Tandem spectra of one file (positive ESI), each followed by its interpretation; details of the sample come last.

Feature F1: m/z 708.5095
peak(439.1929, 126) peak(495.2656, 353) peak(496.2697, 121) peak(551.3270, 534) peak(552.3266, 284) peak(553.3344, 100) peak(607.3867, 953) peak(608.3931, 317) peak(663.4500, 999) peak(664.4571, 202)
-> Ion formula probably C49H67NNaO+. This scan alone may not settle the call. tR 10.0 min.
Peak assignments: 495.2656 = C35H36NaO+ | 551.3270 = C39H44NaO+ | 552.3266 = C38H43NNaO+ | 663.4500 = C47H60NaO+ (C2H7N lost)

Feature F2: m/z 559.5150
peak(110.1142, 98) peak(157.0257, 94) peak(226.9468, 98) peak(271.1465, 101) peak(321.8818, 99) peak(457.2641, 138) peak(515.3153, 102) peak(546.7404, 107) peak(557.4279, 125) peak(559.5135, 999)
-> Ion formula probably C34H68N2NaO2+. This ion alone may not settle the call. tR 10.7 min.

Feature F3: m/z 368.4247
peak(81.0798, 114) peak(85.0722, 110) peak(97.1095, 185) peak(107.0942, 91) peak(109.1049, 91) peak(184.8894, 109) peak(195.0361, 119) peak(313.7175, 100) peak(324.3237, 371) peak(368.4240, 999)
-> Ion formula probably C25H54N+. tR 10.1 min.

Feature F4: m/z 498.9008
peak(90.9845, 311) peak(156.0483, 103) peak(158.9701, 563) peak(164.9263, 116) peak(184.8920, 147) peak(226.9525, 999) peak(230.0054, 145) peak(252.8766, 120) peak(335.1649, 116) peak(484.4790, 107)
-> Reads as inorganic or metal-containing ion. This scan alone may not settle the call. tR 13.2 min.

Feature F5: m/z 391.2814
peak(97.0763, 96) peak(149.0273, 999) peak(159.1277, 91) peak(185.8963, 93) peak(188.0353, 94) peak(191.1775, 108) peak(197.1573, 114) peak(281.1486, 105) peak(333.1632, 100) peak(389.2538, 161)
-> Ion formula probably C22H40NaO4+. Much of the strong signal is not assigned to this ion. tR 9.8 min.

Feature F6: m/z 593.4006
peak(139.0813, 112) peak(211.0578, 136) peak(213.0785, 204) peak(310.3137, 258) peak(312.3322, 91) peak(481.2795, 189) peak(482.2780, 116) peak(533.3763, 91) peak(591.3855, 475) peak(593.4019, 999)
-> Ion formula probably C32H58NaO8+. This scan alone may not settle the call. tR 10.2 min.

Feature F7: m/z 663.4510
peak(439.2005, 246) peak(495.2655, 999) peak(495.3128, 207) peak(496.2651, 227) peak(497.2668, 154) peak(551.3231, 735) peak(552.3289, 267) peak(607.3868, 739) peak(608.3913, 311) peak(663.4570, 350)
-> Tentatively Tris(2,4-di-tert-butylphenyl)phosphate, CC(C)(C)c1ccc(OP(=O)(Oc2ccc(C(C)(C)C)cc2C(C)(C)C)Oc2ccc(C(C)(C)C)cc2C(C)(C)C)c(C(C)(C)C)c1 (C42H63O4P, [M+H]+). tR 9.9 min.

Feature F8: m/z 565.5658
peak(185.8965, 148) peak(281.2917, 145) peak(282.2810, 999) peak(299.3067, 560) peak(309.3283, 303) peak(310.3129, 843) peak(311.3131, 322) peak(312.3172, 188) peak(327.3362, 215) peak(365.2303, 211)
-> Ion formula probably C36H73N2O2+. Much of the strong signal is not assigned to this ion. tR 10.8 min.

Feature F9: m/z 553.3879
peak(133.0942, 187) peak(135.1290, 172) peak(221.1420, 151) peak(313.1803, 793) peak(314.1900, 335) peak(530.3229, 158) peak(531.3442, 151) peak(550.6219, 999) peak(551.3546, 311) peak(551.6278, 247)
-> Ion formula probably C33H54NaO5+. This scan alone may not settle the call. Much of the strong signal is not assigned to this ion. tR 11.0 min.

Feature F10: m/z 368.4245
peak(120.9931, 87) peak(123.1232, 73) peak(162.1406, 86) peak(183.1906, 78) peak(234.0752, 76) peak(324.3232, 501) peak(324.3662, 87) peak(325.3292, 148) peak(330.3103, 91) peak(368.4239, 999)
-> Ion formula probably C25H54N+. tR 12.1 min.

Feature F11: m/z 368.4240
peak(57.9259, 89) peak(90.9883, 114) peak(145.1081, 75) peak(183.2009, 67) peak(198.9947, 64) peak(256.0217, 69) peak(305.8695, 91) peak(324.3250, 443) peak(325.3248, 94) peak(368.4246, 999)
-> Ion formula probably C25H54N+. This scan alone may not settle the call. tR 11.6 min.

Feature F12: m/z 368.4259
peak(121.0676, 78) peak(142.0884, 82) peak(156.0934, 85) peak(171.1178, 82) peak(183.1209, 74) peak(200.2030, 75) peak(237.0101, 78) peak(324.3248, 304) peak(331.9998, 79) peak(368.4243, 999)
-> Ion formula probably C25H54N+. This scan alone may not settle the call. tR 10.8 min.

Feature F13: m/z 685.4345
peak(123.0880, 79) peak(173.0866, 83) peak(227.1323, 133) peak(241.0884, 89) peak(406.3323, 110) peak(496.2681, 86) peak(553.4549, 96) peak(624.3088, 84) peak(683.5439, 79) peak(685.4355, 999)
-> The ion is C42H63NaO4P+. This ion alone may not settle the call. tR 9.8 min.

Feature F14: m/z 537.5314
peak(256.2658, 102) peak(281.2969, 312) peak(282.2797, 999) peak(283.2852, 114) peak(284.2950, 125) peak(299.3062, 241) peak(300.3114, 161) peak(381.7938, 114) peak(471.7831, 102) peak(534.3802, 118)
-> Ion formula probably C34H69N2O2+. This scan alone may not settle the call. tR 10.7 min.
Structure candidates for C34H68N2O2 [M+H]+, most likely first: 0.28 N-[2-(hexadecanoylamino)ethyl]hexadecanamide, CCCCCCCCCCCCCCCC(=O)NCCNC(=O)CCCCCCCCCCCCCCC | 0.03 2-hexyl-N-[2-(2-hexyldecanoylamino)ethyl]decanamide, CCCCCCCCC(CCCCCC)C(=O)NCCNC(=O)C(CCCCCC)CCCCCCCC | 0.69 other
Peak assignments: 282.2797 = C18H36NO+ | 284.2950 = C18H38NO+ | 299.3062 = C18H39N2O+

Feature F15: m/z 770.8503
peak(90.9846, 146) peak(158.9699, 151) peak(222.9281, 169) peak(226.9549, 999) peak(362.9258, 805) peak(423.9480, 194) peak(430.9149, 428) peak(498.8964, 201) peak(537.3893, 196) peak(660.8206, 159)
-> Reads as salt cluster ion (C11H7O18F6Na10+). This scan alone may not settle the call. tR 13.2 min.

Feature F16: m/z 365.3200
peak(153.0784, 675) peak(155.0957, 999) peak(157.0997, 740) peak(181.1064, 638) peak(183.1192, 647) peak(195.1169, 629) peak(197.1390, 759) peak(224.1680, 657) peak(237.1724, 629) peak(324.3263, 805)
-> Ion formula probably C27H41+. Much of the strong signal is not assigned to this ion. tR 10.8 min.

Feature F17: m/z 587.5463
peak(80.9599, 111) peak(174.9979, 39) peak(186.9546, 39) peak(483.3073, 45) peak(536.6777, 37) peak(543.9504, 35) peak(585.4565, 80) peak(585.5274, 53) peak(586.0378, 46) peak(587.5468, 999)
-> Ion formula probably C36H72N2NaO2+. This ion alone may not settle the call. tR 11.0 min.

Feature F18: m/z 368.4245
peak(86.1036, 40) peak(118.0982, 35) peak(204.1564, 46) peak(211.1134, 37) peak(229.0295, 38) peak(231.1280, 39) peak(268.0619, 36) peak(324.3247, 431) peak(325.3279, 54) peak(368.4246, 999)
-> Ion formula probably C25H54N+. tR 13.2 min.

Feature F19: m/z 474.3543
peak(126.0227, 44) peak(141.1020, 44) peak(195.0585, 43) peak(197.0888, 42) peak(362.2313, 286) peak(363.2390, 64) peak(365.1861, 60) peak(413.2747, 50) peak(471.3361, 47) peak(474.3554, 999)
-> Ion formula probably C29H48NO4+. This scan alone may not settle the call. tR 9.9 min.

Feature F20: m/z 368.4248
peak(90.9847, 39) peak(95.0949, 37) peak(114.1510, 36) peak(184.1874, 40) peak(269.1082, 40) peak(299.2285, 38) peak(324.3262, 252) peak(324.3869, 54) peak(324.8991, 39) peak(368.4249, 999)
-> Ion formula probably C25H54N+. tR 12.6 min.

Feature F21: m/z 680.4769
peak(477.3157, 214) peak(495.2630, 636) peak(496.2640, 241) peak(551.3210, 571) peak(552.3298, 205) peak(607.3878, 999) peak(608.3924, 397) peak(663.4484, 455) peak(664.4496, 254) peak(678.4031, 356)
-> Ion formula probably C42H67NO4P+. This scan alone may not settle the call. tR 10.0 min.

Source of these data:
Organism: Mus musculus
Acquired on: maXis
Genotype: specific pathogen free
Method: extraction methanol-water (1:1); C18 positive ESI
Sex: female
Extract: methanol-water (1:1)
Health: healthy
Data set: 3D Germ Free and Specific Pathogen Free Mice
